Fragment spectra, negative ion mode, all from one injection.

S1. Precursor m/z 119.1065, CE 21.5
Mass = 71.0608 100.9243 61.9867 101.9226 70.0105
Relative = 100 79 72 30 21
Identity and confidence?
Reads as inorganic or metal-containing ion. A better scan would help confirm this. Estimated probability 0.78. The spectrum may be mixed. tR 29.7 min.

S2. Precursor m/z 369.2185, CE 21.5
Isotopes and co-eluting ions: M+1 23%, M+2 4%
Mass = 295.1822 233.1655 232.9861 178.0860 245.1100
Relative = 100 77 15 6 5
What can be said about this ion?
Ion formula probably C22H29N2O3-. Another ion of the same compound would help confirm this. Estimated probability 0.67. tR 29.8 min.
Peak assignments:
295.1822 C19H23N2O- loss of C3H6O2
233.1655 C14H21N2O-

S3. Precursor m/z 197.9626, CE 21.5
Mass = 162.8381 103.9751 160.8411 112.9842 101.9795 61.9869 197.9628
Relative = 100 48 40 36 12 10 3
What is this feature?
Reads as inorganic or metal-containing ion. Estimated probability 0.80. The spectrum may be mixed. tR 29.8 min.

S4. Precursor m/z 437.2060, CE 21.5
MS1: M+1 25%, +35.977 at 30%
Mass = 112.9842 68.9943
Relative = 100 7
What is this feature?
Ion formula probably C23H30N2NaO5-. Another ion of the same compound would help confirm this. tR 29.8 min.

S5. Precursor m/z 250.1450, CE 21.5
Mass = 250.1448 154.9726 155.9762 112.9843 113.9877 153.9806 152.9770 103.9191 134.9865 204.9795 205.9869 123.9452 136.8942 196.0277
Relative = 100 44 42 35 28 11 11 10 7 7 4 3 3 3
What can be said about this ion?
Reads as inorganic or metal-containing ion. Estimated probability 0.80. The spectrum may be mixed. tR 29.7 min.

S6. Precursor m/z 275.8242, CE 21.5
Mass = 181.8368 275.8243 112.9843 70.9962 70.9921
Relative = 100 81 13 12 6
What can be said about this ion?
Reads as inorganic or metal-containing ion. A better scan would help confirm this. Estimated probability 0.78. tR 29.8 min.

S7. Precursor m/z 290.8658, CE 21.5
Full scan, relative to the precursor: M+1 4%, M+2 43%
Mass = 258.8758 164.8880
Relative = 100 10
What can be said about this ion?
Reads as inorganic or metal-containing ion. A better scan would help confirm this. Estimated probability 0.78. tR 29.8 min.

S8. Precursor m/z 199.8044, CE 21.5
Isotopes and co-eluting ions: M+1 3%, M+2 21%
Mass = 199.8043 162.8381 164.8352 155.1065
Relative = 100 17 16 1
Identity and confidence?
Reads as inorganic or metal-containing ion. A better scan would help confirm this. Estimated probability 0.78. tR 29.8 min.

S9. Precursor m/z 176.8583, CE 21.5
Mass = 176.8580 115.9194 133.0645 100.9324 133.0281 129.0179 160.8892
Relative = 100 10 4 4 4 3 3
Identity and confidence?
Reads as inorganic or metal-containing ion. A better scan would help confirm this. Estimated probability 0.78. The spectrum may be mixed. tR 29.8 min.

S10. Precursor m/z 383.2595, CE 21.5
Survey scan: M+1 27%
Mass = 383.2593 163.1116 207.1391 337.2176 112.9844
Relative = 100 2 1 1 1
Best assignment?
C25H35O3-; most likely C25H36O3 as [M-H]-. No structure assigned. Estimated probability 0.99. tR 29.7 min.
Peak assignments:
383.2593 C25H35O3- precursor
337.2176 C23H29O2- loss of C2H6O
207.1391 C13H19O2-
Chance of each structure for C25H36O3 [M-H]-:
CCOCc1cc(Cc2cc(C)cc(C(C)(C)C)c2O)c(O)c(C(C)(C)C)c1 (in silico) 6%
CCOCc1cc(C(C)(C)C)cc(Cc2cc(C(C)(C)C)cc(C)c2O)c1O (in silico) 5%
CCOC(c1cc(C)cc(C(C)(C)C)c1O)c1cc(C)cc(C(C)(C)C)c1O 4%
something else 85%

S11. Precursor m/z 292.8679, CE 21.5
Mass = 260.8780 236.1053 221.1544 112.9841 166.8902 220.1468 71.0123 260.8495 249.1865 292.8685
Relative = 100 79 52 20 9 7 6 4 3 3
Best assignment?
Reads as inorganic or metal-containing ion. Estimated probability 0.80. The spectrum may be mixed. tR 29.7 min.

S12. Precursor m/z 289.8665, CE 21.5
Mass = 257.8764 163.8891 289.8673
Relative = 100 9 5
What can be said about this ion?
Reads as inorganic or metal-containing ion. Estimated probability 0.65. tR 29.8 min.

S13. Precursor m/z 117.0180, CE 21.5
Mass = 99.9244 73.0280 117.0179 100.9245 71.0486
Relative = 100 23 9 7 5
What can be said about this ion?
Reads as inorganic or metal-containing ion. Estimated probability 0.80. The spectrum may be mixed. tR 29.7 min.

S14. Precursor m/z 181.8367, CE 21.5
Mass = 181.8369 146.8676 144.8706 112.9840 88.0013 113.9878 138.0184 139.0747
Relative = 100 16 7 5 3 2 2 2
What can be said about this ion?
Reads as inorganic or metal-containing ion. Estimated probability 0.80. tR 29.8 min.

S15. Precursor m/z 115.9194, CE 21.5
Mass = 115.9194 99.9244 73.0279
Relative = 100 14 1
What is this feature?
Reads as inorganic or metal-containing ion. A better scan would help confirm this. Estimated probability 0.78. tR 29.8 min.

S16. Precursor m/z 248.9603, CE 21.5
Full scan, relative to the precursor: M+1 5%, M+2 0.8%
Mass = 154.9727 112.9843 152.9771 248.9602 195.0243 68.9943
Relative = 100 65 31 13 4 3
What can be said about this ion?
Reads as inorganic or metal-containing ion. Estimated probability 0.80. tR 29.8 min.

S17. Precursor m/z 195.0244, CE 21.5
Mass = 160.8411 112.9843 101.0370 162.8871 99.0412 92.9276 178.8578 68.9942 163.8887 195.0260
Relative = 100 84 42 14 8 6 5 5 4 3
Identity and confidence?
Reads as inorganic or metal-containing ion. Estimated probability 0.80. The spectrum may be mixed. tR 29.8 min.

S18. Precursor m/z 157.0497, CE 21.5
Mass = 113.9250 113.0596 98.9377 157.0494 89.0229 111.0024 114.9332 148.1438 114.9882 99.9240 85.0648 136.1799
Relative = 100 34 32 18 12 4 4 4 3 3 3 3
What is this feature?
Reads as inorganic or metal-containing ion. A better scan would help confirm this. Estimated probability 0.78. The spectrum may be mixed. tR 29.7 min.

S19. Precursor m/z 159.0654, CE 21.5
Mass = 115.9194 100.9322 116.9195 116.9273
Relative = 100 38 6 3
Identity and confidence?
Reads as inorganic or metal-containing ion. Estimated probability 0.80. The spectrum may be mixed. tR 29.8 min.

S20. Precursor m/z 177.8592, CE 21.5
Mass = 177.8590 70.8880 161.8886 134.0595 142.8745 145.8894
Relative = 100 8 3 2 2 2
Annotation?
Reads as inorganic or metal-containing ion. Estimated probability 0.80. tR 29.8 min.

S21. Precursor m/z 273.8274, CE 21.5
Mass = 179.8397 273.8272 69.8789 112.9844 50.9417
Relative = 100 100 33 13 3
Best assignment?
Reads as inorganic or metal-containing ion. A better scan would help confirm this. Estimated probability 0.78. tR 29.8 min.

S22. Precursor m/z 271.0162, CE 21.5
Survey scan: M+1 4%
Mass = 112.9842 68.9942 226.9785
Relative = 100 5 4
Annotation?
Reads as inorganic or metal-containing ion. Estimated probability 0.80. tR 29.8 min.

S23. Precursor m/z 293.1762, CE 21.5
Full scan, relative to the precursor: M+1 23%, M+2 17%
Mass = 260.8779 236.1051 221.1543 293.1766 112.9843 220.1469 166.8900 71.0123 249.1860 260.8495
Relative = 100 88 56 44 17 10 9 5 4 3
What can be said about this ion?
C17H25O4-; most likely C17H26O4 as [M-H]-. No structure assigned. A better scan would help confirm this. Estimated probability 0.86. tR 29.7 min.
Peak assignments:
293.1766 C17H25O4- precursor
236.1051 C13H16O4-•
221.1543 C14H21O2- loss of C3H4O2
220.1469 C14H20O2-•

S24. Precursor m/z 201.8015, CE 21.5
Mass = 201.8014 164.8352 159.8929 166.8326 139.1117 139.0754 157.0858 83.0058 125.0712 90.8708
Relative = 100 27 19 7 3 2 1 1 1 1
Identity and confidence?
Reads as inorganic or metal-containing ion. Estimated probability 0.80. tR 29.8 min.

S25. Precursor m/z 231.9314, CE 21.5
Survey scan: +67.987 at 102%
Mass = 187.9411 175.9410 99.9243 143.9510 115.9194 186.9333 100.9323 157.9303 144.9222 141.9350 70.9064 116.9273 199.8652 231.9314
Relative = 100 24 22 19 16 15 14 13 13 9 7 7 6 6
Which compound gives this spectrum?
Reads as inorganic or metal-containing ion. Estimated probability 0.80. tR 29.8 min.

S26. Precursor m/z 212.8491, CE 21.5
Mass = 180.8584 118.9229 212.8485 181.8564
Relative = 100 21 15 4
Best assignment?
Reads as inorganic or metal-containing ion. Estimated probability 0.80. tR 29.8 min.

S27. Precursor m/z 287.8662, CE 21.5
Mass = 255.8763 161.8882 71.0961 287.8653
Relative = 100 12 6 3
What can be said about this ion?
Reads as inorganic or metal-containing ion. A better scan would help confirm this. Estimated probability 0.78. tR 29.8 min.

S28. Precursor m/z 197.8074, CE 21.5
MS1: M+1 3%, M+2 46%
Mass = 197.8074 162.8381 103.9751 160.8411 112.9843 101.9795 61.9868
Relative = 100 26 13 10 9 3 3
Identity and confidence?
Reads as inorganic or metal-containing ion. Estimated probability 0.80. tR 29.8 min.

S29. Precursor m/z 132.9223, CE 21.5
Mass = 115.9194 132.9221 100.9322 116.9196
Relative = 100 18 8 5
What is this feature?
Reads as inorganic or metal-containing ion. A better scan would help confirm this. Estimated probability 0.76. tR 29.8 min.

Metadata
Organism: Solanum lycopersicum
MS platform: Thermo Q Exactive Plus Orbitrap
Treatment: hypoxia (48 h waterlogging)
Method: C30 reversed phase, negative mode
Material: roots
Extract: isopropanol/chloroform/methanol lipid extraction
Strain: Moneymaker
Sample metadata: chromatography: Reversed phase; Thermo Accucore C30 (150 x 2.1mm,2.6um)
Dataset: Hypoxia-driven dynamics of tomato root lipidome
